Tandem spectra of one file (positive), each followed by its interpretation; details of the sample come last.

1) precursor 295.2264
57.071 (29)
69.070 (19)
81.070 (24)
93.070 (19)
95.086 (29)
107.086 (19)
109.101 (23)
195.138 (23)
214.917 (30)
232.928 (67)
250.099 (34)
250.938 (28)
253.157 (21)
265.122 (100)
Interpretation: Likely formula C18H30O3 ([M+H]+, ion C18H31O3+). Retention time: 37.8 min.

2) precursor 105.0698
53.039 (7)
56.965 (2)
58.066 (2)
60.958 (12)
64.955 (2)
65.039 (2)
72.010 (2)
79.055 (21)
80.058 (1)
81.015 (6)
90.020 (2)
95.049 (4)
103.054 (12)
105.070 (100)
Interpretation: Composition C8H9+; not identified further. Retention time: 38.0 min.

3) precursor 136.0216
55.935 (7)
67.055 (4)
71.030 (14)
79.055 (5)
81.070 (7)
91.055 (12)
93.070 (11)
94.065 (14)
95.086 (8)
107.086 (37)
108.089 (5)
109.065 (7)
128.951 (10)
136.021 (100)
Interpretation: Ion formula probably C7H6NS+. This spectrum alone may not be enough to confirm it. Retention time: 37.9 min.

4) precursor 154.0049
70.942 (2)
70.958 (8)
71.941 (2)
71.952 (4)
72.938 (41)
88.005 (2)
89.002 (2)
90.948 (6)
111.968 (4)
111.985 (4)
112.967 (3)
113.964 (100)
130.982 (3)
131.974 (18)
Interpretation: Likely inorganic or metal-containing ion. (p = 0.80). Retention time: 37.9 min.

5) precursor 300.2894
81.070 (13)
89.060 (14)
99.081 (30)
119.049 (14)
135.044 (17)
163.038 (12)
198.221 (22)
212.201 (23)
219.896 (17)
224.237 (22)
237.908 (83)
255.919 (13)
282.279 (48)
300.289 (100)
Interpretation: Composition C18H38NO2+; not identified further. Retention time: 37.9 min.

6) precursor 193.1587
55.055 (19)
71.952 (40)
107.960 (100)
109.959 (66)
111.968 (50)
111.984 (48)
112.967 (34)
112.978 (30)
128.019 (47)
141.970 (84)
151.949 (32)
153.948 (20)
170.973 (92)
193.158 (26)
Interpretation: Ion formula probably C13H21O+. May be an in-source fragment. Some main peaks are unassigned, so the spectrum may be mixed. Retention time: 37.9 min.

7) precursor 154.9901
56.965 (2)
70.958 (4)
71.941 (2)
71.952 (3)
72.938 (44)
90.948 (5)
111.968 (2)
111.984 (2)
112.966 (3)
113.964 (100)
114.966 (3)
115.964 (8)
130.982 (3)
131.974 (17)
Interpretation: Likely inorganic or metal-containing ion. (p = 0.80). Retention time: 37.9 min.

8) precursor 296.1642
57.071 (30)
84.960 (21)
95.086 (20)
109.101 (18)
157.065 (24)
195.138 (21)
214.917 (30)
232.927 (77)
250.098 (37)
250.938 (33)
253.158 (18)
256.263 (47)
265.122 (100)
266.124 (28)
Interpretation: Composition C19H22NO2+; not identified further. Retention time: 38.0 min.

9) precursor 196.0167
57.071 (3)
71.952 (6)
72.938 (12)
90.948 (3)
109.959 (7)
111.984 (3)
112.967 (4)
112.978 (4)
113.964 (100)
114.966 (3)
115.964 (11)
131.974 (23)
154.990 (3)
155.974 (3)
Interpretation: Likely inorganic or metal-containing ion. (p = 0.80). Retention time: 37.9 min.

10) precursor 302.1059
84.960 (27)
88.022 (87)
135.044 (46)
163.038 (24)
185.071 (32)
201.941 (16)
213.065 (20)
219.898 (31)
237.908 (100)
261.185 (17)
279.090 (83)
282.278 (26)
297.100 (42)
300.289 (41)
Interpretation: Unknown. Retention time: 38.0 min.

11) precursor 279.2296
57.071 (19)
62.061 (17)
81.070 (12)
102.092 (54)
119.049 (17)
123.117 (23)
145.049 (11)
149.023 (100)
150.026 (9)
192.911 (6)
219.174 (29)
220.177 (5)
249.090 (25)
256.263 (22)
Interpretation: Ion formula probably C16H32NaO2+. This ion alone may not settle the call. Some main peaks are unassigned, so the spectrum may be mixed. Retention time: 37.9 min.

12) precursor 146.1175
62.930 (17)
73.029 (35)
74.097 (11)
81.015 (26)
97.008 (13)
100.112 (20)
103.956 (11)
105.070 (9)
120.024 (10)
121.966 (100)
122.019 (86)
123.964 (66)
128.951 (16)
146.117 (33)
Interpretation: Ion formula probably C7H16NO2+. Some main peaks are unassigned, so the spectrum may be mixed. Retention time: 37.9 min.

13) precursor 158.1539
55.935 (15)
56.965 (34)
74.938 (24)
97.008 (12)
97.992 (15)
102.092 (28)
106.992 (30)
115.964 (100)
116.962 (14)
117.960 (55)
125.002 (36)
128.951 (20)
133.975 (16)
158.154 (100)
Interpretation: Ion formula probably C9H20NO+. This spectrum alone may not be enough to confirm it. Some main peaks are unassigned, so the spectrum may be mixed. Retention time: 37.8 min.

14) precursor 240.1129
57.071 (12) <C4H9+ (loss of C10H5N3O)>
89.060 (16)
94.065 (44) <C6H8N+ (loss of C8H6N2O)>
119.049 (16) <C8H7O+ (loss of C6H7N3)>
119.060 (49) <C7H7N2+ (loss of C7H7NO)>
122.060 (23) <C7H8NO+ (loss of C7H6N2)>
148.977 (12)
158.948 (14)
176.959 (23)
195.091 (53) <C13H11N2+ (loss of CH3NO)>
200.200 (24)
200.237 (100)
223.087 (20) <C14H11N2O+ (loss of NH3)>
240.113 (38) <precursor>
Interpretation: Likely formula C14H13N3O ([M+H]+, ion C14H14N3O+). (p = 0.93). Retention time: 37.9 min.

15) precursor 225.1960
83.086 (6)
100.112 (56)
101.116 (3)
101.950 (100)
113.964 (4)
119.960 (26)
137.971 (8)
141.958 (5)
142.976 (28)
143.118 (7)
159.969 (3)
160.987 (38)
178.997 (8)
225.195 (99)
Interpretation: Composition C13H25N2O+; not identified further. Some main peaks are unassigned, so the spectrum may be mixed. Retention time: 37.9 min.

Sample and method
Sample origin: Nelumbo nucifera
Mass spectrometer: Q Exactive
Study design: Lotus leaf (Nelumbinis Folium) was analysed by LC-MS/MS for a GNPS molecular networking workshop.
This injection: method: Q Exactive; material: leaf
Dataset: Workshop molecular network
Tags: Lotus leaf (Nelumbinis Folium), GNPS
Repository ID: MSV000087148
